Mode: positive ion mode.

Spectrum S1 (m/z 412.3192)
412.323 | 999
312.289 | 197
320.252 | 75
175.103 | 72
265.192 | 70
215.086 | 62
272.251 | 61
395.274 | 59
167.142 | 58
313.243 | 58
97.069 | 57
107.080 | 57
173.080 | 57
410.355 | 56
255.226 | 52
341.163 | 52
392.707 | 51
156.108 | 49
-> Best ion formula, uncertain: C27H42NO2+. Observed at 6.0 min.

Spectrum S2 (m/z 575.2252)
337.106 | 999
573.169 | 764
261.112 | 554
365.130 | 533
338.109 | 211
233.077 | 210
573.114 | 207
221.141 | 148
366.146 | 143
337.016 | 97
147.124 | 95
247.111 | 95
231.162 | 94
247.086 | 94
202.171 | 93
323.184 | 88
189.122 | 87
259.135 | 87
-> Best ion formula, uncertain: C31H36NaO9+. A better scan would help confirm this. Estimated probability 0.74. Observed at 6.0 min.
Assigned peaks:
259.135 C16H19O3+
233.077 C11H14NaO4+
231.162 C12H23O4+

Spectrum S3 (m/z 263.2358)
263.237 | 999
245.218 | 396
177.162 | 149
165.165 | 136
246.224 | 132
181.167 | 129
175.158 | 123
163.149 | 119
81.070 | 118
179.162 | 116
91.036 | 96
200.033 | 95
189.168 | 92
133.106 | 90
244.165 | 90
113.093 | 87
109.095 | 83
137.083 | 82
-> Best ion formula, uncertain: C18H31O+. Observed at 6.1 min.

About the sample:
Sample origin: Homo sapiens
MS platform: maXis
Study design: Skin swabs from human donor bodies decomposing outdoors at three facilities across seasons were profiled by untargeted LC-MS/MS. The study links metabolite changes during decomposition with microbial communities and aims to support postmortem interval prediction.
Clinical group: deceased
Method: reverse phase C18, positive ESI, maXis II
Treatment: decomposition of donor body outdoors
Material: skin swab
Extract: 80% methanol
Study: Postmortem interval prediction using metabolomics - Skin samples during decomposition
